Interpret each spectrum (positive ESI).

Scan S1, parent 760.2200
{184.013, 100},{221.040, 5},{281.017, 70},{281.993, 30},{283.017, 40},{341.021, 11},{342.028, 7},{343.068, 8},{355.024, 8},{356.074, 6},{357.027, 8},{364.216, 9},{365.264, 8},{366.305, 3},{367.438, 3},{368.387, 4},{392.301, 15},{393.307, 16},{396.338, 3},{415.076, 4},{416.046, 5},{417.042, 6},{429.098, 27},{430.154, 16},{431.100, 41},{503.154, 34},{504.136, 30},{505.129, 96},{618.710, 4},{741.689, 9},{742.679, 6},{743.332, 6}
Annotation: Reads as siloxane background ion. This scan alone may not settle the call. tR 3705 s.

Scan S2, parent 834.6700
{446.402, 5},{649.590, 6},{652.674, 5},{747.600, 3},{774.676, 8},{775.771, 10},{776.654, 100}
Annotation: Ion formula probably C48H93NNaO8+. Another ion of the same compound would help confirm this. tR 3709 s.

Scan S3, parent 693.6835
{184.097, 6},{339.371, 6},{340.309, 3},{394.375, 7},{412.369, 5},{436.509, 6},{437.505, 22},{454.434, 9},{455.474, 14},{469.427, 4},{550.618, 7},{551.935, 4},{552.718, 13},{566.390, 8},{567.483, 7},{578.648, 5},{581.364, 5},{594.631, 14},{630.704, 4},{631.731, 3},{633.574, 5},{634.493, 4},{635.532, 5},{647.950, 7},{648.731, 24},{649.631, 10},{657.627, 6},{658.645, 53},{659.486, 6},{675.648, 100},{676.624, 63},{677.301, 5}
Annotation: Reads as inorganic or metal-containing ion. tR 3732 s.

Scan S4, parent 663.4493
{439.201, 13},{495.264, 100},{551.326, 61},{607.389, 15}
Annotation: Precursor loses C4H8 to 607.389. Fragments: 607.389 C38H56O4P+, 551.326 C34H48O4P+, 495.264 C30H40O4P+, 439.201 C26H32O4P+. [M+H]+ of C42H63O4P, probably Tris(2,4-di-tert-butylphenyl)phosphate, CC(C)(C)c1ccc(OP(=O)(Oc2ccc(C(C)(C)C)cc2C(C)(C)C)Oc2ccc(C(C)(C)C)cc2C(C)(C)C)c(C(C)(C)C)c1. Likely class: Organic phosphoric acids and derivatives. tR 3753 s.
Ranked candidates for C42H63O4P [M+H]+: Tris(2,4-di-tert-butylphenyl)phosphate, CC(C)(C)c1ccc(OP(=O)(Oc2ccc(C(C)(C)C)cc2C(C)(C)C)Oc2ccc(C(C)(C)C)cc2C(C)(C)C)c(C(C)(C)C)c1 (80%) | tris(3,5-ditert-butylphenyl) phosphate, CC(C)(C)c1cc(OP(=O)(Oc2cc(C(C)(C)C)cc(C(C)(C)C)c2)Oc2cc(C(C)(C)C)cc(C(C)(C)C)c2)cc(C(C)(C)C)c1 (4%) | not listed (16%)

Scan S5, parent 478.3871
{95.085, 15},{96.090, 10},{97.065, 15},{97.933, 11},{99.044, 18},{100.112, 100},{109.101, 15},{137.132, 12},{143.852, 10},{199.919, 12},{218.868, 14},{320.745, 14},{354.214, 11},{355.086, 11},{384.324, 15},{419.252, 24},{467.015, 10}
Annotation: Ion formula probably C29H52NO4+. This scan alone may not settle the call. tR 3872 s.

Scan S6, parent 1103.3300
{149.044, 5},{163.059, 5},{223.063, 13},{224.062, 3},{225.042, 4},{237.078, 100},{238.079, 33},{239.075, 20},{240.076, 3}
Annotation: Fragments with one fitting formula: 163.059 C6H11O5+, 149.044 C5H9O5+. tR 3875 s.

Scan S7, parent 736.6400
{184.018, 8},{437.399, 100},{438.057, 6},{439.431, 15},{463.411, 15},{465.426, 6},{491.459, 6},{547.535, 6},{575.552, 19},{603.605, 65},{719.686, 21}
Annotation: Ion formula probably C45H86NO6+. tR 3907 s.

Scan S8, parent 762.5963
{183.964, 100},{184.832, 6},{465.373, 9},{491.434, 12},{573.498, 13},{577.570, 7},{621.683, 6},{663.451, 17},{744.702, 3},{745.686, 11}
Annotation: Ion formula probably C42H85NO8P+. tR 3908 s.

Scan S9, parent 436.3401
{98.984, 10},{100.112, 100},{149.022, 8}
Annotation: Ion formula probably C26H46NO4+. Another ion of the same compound would help confirm this. tR 3956 s.

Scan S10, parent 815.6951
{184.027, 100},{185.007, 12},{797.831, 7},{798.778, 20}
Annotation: Probably SM 42:1;O2, C47H95N2O6P, as [M+H]+. tR 3998 s.

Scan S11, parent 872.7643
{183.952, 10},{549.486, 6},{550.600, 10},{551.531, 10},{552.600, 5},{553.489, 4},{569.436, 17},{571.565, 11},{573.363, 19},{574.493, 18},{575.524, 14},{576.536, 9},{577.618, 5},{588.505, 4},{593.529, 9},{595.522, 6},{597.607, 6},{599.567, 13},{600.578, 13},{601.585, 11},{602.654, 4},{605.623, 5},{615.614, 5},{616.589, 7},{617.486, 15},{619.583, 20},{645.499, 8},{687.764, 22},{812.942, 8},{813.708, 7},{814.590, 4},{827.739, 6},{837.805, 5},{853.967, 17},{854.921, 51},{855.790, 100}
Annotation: Assigned ions: 605.623 C41H81O2+, 571.565 C36H75O4+, 549.486 C35H65O4+. Ion formula probably C55H102NO6+. tR 4080 s.

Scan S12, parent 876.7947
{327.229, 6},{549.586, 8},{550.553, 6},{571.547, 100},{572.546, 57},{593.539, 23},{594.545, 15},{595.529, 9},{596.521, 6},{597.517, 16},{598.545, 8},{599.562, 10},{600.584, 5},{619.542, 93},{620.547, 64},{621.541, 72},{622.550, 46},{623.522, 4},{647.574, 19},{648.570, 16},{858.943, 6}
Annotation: Ion formula probably C55H106NO6+. tR 4126 s.

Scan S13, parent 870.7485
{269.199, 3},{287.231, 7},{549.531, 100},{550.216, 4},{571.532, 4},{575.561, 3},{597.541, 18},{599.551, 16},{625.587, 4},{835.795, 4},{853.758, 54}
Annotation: Composition C53H101NNaO6+; not identified further. Another ion of the same compound would help confirm this. tR 4129 s.

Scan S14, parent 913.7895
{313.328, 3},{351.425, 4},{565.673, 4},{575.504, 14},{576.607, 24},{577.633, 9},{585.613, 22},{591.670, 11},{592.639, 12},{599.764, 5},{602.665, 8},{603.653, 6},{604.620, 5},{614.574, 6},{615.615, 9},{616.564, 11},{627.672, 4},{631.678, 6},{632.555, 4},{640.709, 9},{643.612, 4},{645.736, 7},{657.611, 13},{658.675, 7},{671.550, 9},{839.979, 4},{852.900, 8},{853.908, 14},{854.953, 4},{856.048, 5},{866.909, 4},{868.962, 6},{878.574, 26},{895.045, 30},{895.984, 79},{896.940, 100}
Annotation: Ion formula probably C57H105N2O6+. Another ion of the same compound would help confirm this. tR 4139 s.

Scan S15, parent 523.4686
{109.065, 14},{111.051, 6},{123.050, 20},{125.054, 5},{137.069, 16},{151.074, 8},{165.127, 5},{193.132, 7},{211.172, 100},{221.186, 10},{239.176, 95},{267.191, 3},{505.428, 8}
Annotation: Composition C33H63O4+; not identified further. This scan alone may not settle the call. tR 4182 s.

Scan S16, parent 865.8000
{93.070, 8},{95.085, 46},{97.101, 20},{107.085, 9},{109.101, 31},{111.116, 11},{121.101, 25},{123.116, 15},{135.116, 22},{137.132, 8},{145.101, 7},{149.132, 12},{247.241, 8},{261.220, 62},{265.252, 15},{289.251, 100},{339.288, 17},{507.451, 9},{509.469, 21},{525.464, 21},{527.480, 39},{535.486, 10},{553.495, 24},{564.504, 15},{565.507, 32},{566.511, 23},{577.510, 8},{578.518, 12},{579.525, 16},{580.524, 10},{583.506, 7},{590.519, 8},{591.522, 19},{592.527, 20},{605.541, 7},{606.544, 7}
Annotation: Fragments with one fitting formula: 121.101 C9H13+, 109.101 C8H13+, 95.085 C7H11+. tR 4215 s.

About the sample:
Species: Mus musculus
Mass spectrometer: LTQ Orbitrap Velos
Sample metadata: material: lung; method: lipidomics LC-MS/MS positive mode, LTQ Orbitrap Velos; time: 4 days
Data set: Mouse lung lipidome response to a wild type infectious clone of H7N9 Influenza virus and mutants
